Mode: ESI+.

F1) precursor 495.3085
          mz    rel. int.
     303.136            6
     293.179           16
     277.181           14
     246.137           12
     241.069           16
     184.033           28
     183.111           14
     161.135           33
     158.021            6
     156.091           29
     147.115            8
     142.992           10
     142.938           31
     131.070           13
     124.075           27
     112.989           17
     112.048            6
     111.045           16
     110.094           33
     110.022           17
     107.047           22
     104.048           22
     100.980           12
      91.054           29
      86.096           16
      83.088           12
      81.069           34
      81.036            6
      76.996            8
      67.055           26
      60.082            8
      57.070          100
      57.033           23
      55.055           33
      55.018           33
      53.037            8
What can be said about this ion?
Low-mass fragments fit 131.070 C6H11O3+, 111.045 C6H7O2+, 91.054 C7H7+, 86.096 C5H12N+, 81.069 C6H9+, 60.082 C3H10N+, 57.070 C4H9+, 57.033 C3H5O+, 55.055 C4H7+, 55.018 C3H3O+. Formula: undetermined. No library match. Retention 423 s.

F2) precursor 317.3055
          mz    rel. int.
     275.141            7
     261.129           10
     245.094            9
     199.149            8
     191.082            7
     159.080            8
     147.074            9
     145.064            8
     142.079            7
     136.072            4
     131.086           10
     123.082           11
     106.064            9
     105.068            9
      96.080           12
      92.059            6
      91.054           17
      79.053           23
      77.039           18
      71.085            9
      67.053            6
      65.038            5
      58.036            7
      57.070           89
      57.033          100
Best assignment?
A weak lead: MG O-16:0, C19H40O3, [M+H]+. Estimated probability 0.56. Retention 424 s.
Peak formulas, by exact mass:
  79.053 = C6H7+
  71.085 = C5H11+
  65.038 = C5H5+
  57.070 = C4H9+
  57.033 = C3H5O+

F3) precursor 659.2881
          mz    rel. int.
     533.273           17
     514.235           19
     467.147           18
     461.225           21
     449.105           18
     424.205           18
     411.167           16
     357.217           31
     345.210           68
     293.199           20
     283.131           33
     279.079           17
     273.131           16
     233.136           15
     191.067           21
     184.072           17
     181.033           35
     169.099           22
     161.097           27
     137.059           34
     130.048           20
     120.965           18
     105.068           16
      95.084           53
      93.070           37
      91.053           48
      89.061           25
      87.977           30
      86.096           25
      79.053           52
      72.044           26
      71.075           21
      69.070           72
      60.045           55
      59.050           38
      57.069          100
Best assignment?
Low-mass fragments fit 93.070 C7H9+, 86.096 C5H12N+, 79.053 C6H7+, 72.044 C3H6NO+, 69.070 C5H9+, 60.045 C2H6NO+, 57.069 C4H9+. Formula: undetermined. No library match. Retention 425 s.

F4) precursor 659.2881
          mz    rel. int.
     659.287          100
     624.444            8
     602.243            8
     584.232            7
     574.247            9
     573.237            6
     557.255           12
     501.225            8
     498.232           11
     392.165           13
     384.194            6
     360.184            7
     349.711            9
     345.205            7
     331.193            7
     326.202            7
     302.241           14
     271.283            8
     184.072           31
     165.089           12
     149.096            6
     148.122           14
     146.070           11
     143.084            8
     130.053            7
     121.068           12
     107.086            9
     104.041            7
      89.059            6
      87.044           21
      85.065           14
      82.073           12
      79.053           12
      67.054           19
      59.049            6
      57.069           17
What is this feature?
Low-mass fragments fit 107.086 C8H11+, 89.059 C4H9O2+, 87.044 C4H7O2+, 85.065 C5H9O+, 79.053 C6H7+, 67.054 C5H7+, 59.049 C3H7O+. Formula: undetermined. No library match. Retention 427 s.

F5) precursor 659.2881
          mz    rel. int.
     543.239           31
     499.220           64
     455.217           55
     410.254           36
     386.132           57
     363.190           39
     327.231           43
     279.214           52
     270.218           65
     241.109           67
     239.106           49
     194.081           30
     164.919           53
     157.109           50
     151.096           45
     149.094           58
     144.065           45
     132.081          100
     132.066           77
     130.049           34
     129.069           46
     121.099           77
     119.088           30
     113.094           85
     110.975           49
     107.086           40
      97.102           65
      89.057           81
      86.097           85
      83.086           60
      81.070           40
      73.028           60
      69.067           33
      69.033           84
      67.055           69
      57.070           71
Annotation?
Low-mass fragments fit 144.065 C6H10NO3+, 132.081 C9H10N+, 132.066 C5H10NO3+, 107.086 C8H11+, 97.102 C7H13+, 86.097 C5H12N+, 83.086 C6H11+, 81.070 C6H9+, 73.028 C3H5O2+, 67.055 C5H7+, 57.070 C4H9+. Formula: undetermined. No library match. Retention 427 s.

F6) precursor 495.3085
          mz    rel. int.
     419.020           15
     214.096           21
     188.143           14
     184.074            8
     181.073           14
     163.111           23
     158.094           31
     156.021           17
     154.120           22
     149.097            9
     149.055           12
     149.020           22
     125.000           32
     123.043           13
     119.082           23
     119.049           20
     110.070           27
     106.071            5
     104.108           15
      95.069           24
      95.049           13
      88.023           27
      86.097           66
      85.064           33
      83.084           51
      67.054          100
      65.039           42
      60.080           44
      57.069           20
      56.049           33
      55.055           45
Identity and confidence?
Low-mass fragments fit 95.049 C6H7O+, 86.097 C5H12N+, 67.054 C5H7+, 65.039 C5H5+, 60.080 C3H10N+, 56.049 C3H6N+, 55.055 C4H7+. Formula: undetermined. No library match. Retention 428 s.

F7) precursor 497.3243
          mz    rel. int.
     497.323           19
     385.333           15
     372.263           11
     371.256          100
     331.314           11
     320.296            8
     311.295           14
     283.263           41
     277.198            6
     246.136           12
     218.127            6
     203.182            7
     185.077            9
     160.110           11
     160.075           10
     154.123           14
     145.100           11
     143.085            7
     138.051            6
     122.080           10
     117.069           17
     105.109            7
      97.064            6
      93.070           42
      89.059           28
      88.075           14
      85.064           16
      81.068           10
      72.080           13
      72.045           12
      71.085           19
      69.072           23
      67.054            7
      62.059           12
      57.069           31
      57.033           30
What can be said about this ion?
Tentative composition C29H46NaO5+. A better scan would help confirm this. Estimated probability 0.78. Retention 428 s.
Peak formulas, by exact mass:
  497.323 = precursor
  372.263 = C22H37NaO3+•
  311.295 = C20H39O2+
  283.263 = C18H35O2+
  145.100 = C11H13+
  143.085 = C11H11+
  117.069 = C9H9+
  97.064 = C6H9O+
  93.070 = C7H9+
  85.064 = C5H9O+
  71.085 = C5H11+
  67.054 = C5H7+
  57.069 = C4H9+
  57.033 = C3H5O+

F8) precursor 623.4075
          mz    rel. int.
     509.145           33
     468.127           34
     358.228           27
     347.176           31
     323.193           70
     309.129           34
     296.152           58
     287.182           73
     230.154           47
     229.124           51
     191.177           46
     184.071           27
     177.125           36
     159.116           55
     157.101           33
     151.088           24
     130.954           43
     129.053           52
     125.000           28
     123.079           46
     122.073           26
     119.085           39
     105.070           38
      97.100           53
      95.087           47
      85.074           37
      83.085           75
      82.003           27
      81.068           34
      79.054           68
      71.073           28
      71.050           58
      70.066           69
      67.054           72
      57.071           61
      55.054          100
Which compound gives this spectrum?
Low-mass fragments fit 159.116 C12H15+, 157.101 C12H13+, 119.085 C9H11+, 105.070 C8H9+, 83.085 C6H11+, 79.054 C6H7+, 71.050 C4H7O+, 67.054 C5H7+, 57.071 C4H9+, 55.054 C4H7+. Formula: undetermined. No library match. Retention 429 s.

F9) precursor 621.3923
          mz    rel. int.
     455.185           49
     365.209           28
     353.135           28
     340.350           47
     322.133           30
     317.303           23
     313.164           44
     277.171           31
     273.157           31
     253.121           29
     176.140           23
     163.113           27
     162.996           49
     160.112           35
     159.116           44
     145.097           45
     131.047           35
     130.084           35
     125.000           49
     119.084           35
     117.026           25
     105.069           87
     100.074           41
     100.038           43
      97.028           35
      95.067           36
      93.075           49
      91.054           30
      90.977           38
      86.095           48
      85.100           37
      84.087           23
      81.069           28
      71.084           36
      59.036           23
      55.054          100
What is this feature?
Low-mass fragments fit 160.112 C11H14N+, 159.116 C12H15+, 105.069 C8H9+, 91.054 C7H7+, 81.069 C6H9+, 55.054 C4H7+. Formula: undetermined. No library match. Retention 429 s.

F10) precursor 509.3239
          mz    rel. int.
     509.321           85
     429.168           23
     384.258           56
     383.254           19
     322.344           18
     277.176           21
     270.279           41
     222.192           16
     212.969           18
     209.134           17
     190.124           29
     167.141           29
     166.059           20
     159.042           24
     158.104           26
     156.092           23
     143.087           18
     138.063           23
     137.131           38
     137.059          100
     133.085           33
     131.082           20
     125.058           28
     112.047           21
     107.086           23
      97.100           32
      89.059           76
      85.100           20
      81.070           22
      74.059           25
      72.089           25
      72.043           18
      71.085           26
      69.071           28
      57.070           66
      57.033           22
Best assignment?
Tentative composition C30H46NaO5+. Estimated probability 0.54. Retention 430 s.
Peak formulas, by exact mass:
  509.321 = precursor
  383.254 = C23H36NaO3+
  277.176 = C15H26NaO3+
  167.141 = C9H20NaO+
  159.042 = C8H8NaO2+
  156.092 = C12H12+•
  137.059 = C8H9O2+
  125.058 = C5H10NaO2+
  107.086 = C8H11+
  97.100 = C7H13+
  85.100 = C6H13+
  81.070 = C6H9+
  71.085 = C5H11+
  57.070 = C4H9+
  57.033 = C3H5O+

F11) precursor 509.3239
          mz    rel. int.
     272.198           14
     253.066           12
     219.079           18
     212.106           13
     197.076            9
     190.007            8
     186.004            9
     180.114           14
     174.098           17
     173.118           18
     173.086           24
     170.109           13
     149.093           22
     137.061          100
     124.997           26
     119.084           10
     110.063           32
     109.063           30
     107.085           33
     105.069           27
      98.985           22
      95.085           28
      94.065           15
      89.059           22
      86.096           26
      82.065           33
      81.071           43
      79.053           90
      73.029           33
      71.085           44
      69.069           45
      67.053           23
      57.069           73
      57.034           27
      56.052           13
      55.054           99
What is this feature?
Low-mass fragments fit 173.118 C9H17O3+, 107.085 C8H11+, 105.069 C8H9+, 95.085 C7H11+, 94.065 C6H8N+, 89.059 C4H9O2+, 86.096 C5H12N+, 82.065 C5H8N+, 81.071 C6H9+, 73.029 C3H5O2+, 71.085 C5H11+, 69.069 C5H9+, 67.053 C5H7+, 57.069 C4H9+, 57.034 C3H5O+, 55.054 C4H7+. Formula: undetermined. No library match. Retention 430 s.

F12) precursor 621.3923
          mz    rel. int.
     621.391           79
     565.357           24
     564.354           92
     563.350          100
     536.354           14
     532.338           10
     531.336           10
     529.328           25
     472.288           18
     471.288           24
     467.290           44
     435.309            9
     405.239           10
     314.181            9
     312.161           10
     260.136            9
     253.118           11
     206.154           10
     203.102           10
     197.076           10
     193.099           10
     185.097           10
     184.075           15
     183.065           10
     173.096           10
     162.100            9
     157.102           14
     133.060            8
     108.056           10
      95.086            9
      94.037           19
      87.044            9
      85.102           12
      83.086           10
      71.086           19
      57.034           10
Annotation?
Low-mass fragments fit 95.086 C7H11+, 87.044 C4H7O2+, 85.102 C6H13+, 83.086 C6H11+, 71.086 C5H11+, 57.034 C3H5O+. Formula: undetermined. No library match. Retention 431 s.

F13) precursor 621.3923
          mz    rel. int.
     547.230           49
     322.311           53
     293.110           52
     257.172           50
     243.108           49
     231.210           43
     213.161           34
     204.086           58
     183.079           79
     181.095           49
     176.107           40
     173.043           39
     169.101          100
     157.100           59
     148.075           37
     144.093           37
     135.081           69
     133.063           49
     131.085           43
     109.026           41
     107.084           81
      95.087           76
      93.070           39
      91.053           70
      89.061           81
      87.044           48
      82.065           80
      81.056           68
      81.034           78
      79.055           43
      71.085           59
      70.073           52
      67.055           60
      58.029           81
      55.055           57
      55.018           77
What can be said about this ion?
Low-mass fragments fit 169.101 C13H13+, 157.100 C12H13+, 135.081 C9H11O+, 131.085 C10H11+, 93.070 C7H9+, 87.044 C4H7O2+, 82.065 C5H8N+, 81.034 C5H5O+, 71.085 C5H11+, 67.055 C5H7+, 58.029 C2H4NO+, 55.055 C4H7+, 55.018 C3H3O+. Formula: undetermined. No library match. Retention 431 s.

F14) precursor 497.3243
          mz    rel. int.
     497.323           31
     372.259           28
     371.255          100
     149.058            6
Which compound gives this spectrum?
Likely formula C29H46O5 ([M+Na]+, ion C29H46NaO5+). Estimated probability 0.73. Retention 433 s.
Peak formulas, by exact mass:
  497.323 = precursor
  371.255 = C22H36NaO3+
  149.058 = C7H10NaO2+

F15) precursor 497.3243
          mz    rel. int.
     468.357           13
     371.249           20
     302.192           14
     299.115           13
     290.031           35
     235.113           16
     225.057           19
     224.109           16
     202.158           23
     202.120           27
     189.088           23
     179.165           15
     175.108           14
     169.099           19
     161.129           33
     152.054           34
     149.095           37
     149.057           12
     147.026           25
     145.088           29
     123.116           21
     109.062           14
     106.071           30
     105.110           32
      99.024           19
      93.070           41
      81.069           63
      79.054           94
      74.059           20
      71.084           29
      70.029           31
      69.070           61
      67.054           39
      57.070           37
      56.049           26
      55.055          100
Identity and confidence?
Likely formula C29H46O5 ([M+Na]+, ion C29H46NaO5+). A better scan would help confirm this. Estimated probability 0.70. Retention 433 s.
Peak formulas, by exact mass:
  235.113 = C17H15O+
  189.088 = C10H14NaO2+
  175.108 = C10H16NaO+
  149.057 = C7H10NaO2+
  147.026 = C3H8NaO5+
  123.116 = C9H15+
  109.062 = C5H10NaO+
  93.070 = C7H9+
  81.069 = C6H9+
  79.054 = C6H7+
  69.070 = C5H9+
  67.054 = C5H7+
  57.070 = C4H9+
  55.055 = C4H7+

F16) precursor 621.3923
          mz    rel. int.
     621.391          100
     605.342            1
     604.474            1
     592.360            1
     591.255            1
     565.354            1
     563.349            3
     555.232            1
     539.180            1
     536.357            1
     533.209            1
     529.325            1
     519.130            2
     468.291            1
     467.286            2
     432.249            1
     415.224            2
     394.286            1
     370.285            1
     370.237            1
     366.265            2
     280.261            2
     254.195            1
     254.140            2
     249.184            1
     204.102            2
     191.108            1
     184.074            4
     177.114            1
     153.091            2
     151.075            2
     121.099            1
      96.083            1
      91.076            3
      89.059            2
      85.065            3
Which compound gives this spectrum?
Low-mass fragments fit 91.076 C4H11O2+, 89.059 C4H9O2+, 85.065 C5H9O+. Formula: undetermined. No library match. Retention 433 s.

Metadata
Sample origin: Tunicata
MS platform: 6545 Q-TOF LC/MS
Preparation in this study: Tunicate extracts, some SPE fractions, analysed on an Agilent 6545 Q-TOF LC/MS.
Method: Agilent 6545 Q-TOF LC/MS
Material: tunicate
Dataset: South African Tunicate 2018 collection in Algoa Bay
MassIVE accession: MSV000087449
